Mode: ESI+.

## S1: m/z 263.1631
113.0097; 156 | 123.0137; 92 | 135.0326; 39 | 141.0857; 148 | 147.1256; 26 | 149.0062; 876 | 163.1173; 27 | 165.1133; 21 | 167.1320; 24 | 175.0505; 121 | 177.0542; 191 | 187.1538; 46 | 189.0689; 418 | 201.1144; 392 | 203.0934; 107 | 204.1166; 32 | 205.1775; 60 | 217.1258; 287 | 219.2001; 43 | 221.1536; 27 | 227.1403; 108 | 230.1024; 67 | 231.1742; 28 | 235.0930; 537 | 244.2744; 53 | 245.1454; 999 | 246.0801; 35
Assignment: Composition C16H23O3+; not identified further. This scan alone may not settle the call. Much of the strong signal is not assigned to this ion. Observed at 6.8 min.

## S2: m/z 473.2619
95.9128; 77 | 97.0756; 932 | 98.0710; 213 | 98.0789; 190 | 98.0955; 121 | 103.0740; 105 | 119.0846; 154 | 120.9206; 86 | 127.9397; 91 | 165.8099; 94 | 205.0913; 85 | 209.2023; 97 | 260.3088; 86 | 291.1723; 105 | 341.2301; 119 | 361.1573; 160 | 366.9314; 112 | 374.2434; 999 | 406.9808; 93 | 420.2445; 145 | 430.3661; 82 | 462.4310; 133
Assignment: By mass alone: 98.0710 C4H8N3+, 97.0756 C5H9N2+. Observed at 8.4 min.

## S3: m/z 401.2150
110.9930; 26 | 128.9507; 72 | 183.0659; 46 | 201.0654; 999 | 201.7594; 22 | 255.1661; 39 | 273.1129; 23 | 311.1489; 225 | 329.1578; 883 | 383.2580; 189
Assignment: Composition C20H33O8+; not identified further. This scan alone may not settle the call. Much of the strong signal is not assigned to this ion. Observed at 7.1 min.

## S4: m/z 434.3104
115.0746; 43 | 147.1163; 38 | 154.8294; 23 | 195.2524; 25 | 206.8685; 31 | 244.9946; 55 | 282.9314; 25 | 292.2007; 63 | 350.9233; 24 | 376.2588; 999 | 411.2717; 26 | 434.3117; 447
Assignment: Ion C23H40N5O3+, likely [M+H]+ of C23H39N5O3; structure open. This scan alone may not settle the call. (p = 0.71). Observed at 6.9 min.
Peak formulas, by exact mass: 434.3117: C23H40N5O3+ (precursor) | 376.2588: C21H34N3O3+ | 292.2007: C16H26N3O2+ | 115.0746: C6H11O2+

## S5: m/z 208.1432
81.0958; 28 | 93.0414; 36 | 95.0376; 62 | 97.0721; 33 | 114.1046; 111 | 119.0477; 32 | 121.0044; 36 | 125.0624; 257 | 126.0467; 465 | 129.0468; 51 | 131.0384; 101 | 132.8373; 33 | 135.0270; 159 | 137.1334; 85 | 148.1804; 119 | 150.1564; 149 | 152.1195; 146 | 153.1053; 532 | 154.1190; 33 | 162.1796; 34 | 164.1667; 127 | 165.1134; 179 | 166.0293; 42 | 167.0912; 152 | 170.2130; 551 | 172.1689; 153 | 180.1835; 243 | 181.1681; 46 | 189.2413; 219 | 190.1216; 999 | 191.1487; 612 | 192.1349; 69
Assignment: Composition C11H18N3O+; not identified further. This scan alone may not settle the call. Much of the strong signal is not assigned to this ion. Observed at 7.7 min.

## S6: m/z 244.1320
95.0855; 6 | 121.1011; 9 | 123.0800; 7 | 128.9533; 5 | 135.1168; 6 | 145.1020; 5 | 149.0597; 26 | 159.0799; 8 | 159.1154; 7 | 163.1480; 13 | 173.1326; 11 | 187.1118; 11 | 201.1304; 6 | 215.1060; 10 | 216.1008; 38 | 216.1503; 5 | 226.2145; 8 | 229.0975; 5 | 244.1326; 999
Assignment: Best ion formula, uncertain: C15H18NO2+. (p = 0.80). Observed at 6.8 min.
Peak formulas, by exact mass: 244.1326: C15H18NO2+ (precursor) | 216.1008: C13H14NO2+ | 215.1060: C14H15O2+ | 187.1118: C13H15O+ | 173.1326: C13H17+ | 159.0799: C11H11O+ | 149.0597: C9H9O2+ | 145.1020: C11H13+ | 135.1168: C10H15+ | 123.0800: C8H11O+ | 121.1011: C9H13+ | 95.0855: C7H11+

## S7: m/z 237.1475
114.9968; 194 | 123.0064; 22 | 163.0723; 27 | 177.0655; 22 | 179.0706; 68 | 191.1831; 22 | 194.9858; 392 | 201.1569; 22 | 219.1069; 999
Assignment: Composition C14H21O3+; not identified further. This scan alone may not settle the call. Much of the strong signal is not assigned to this ion. Observed at 6.3 min.

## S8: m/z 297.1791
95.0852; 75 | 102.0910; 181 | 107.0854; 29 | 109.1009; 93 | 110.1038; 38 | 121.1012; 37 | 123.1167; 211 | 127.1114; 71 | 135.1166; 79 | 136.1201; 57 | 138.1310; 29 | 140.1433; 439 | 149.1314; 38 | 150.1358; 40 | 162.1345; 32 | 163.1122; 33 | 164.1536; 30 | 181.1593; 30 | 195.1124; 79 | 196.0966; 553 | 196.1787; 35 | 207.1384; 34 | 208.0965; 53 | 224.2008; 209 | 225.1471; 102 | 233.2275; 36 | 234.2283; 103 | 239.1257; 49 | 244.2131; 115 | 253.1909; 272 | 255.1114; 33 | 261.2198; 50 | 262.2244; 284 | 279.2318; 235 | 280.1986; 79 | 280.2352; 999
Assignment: Composition C15H25N2O4+; not identified further. This scan alone may not settle the call. Observed at 6.6 min.

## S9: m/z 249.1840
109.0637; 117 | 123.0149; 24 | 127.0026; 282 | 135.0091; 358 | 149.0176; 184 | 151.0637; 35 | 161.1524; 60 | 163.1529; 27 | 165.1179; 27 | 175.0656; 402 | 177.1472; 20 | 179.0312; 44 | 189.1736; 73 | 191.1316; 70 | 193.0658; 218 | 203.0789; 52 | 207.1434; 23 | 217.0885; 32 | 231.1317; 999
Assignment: Best ion formula, uncertain: C16H25O2+. This scan alone may not settle the call. Much of the strong signal is not assigned to this ion. Observed at 8.7 min.

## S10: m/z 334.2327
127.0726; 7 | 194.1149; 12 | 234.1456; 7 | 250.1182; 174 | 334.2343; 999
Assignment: Composition C18H33NNaO3+; not identified further. This ion alone may not settle the call. Observed at 8.0 min.

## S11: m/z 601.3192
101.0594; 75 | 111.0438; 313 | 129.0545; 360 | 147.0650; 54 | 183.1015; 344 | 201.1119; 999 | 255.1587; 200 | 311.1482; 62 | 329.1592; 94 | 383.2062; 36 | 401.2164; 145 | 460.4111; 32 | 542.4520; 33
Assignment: Likely (AA-BD)3 cyclic, O=C1CCCCC(=O)OCCCCOC(=O)CCCCC(=O)OCCCCOC(=O)CCCCC(=O)OCCCCO1 (C30H48O12, [M+H]+). Class: Carboxylic acids and derivatives. (p = 0.81). Observed at 9.0 min.
Peak formulas, by exact mass: 401.2164: C20H33O8+ | 329.1592: C16H25O7+ | 311.1482: C16H23O6+ | 255.1587: C14H23O4+ | 201.1119: C10H17O4+ | 183.1015: C10H15O3+ | 147.0650: C6H11O4+ | 129.0545: C6H9O3+ | 111.0438: C6H7O2+ | 101.0594: C5H9O2+
Possible structures for C30H48O12 [M+H]+ (probability): (AA-BD)3 cyclic, O=C1CCCCC(=O)OCCCCOC(=O)CCCCC(=O)OCCCCOC(=O)CCCCC(=O)OCCCCO1 0.81 | other 0.19

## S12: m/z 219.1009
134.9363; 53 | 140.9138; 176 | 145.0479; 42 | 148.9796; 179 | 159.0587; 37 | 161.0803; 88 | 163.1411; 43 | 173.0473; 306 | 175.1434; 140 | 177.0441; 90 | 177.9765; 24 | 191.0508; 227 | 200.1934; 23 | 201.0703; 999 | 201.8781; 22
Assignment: Composition C13H15O3+; not identified further. This scan alone may not settle the call. Much of the strong signal is not assigned to this ion. Observed at 6.4 min.

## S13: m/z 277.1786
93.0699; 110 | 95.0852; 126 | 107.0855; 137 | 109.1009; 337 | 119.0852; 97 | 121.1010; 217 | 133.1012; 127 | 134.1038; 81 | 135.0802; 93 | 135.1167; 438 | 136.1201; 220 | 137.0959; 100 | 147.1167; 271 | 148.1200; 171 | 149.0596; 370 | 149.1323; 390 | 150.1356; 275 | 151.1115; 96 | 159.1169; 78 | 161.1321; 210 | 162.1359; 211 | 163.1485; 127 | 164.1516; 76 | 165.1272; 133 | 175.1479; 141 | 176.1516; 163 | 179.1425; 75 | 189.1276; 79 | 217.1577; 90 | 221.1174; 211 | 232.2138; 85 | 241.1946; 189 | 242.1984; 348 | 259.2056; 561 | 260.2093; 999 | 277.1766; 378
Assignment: Ion C17H25O3+, likely [M+H]+ of C17H24O3; structure open. (p = 0.74). Observed at 9.0 min.
Peak formulas, by exact mass: 277.1766: C17H25O3+ (precursor) | 221.1174: C13H17O3+ | 217.1577: C15H21O+ | 189.1276: C13H17O+ | 179.1425: C12H19O+ | 175.1479: C13H19+ | 165.1272: C11H17O+ | 163.1485: C12H19+ | 161.1321: C12H17+ | 159.1169: C12H15+ | 151.1115: C10H15O+ | 149.1323: C11H17+ | 149.0596: C9H9O2+ | 147.1167: C11H15+ | 137.0959: C9H13O+ | 135.1167: C10H15+ | 135.0802: C9H11O+ | 133.1012: C10H13+ | 121.1010: C9H13+ | 119.0852: C9H11+ | 109.1009: C8H13+ | 107.0855: C8H11+ | 95.0852: C7H11+ | 93.0699: C7H9+

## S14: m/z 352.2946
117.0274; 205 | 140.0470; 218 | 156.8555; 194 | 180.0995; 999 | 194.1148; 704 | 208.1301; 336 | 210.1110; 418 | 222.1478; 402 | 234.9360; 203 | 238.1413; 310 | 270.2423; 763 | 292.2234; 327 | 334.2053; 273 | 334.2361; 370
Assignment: Best ion formula, uncertain: C20H38N3O2+. This scan alone may not settle the call. Observed at 8.7 min.

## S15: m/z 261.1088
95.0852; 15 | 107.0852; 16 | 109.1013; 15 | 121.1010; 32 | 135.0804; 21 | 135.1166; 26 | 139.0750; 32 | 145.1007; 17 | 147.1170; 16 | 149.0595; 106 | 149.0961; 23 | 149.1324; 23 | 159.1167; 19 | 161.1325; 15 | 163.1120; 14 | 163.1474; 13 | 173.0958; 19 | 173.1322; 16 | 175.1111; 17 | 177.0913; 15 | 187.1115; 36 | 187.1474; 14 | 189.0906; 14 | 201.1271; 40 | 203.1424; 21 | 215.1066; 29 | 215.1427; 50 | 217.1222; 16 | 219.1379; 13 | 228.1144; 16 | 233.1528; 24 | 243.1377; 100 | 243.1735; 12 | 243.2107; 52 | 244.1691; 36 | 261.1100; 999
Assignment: Best ion formula, uncertain: C13H18NaO4+. This scan alone may not settle the call. (p = 0.75). Observed at 6.4 min.
Peak formulas, by exact mass: 261.1100: C13H18NaO4+ (precursor) | 189.0906: C12H13O2+ | 187.1115: C13H15O+ | 177.0913: C11H13O2+ | 175.1111: C12H15O+ | 173.0958: C12H13O+ | 163.1120: C11H15O+ | 159.1167: C12H15+ | 149.1324: C11H17+ | 149.0961: C10H13O+ | 149.0595: C9H9O2+ | 147.1170: C11H15+ | 145.1007: C11H13+ | 139.0750: C8H11O2+ | 135.1166: C10H15+ | 135.0804: C9H11O+ | 121.1010: C9H13+ | 109.1013: C8H13+ | 107.0852: C8H11+ | 95.0852: C7H11+

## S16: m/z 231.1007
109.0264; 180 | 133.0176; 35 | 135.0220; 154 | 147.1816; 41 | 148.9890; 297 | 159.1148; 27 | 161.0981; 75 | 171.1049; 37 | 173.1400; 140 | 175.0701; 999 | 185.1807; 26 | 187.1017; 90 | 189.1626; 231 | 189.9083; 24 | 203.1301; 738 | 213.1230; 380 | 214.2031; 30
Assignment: Composition C14H15O3+; not identified further. This scan alone may not settle the call. Much of the strong signal is not assigned to this ion. Observed at 7.5 min.

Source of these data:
Sample origin: Homo sapiens
Mass spectrometer: LTQ Orbitrap Velos
Sample: method: lipidomics, positive mode; time: 18 hours; treatment: MERS-CoV delta16 mutant infection; material: Calu-3 2B4 cells
Title: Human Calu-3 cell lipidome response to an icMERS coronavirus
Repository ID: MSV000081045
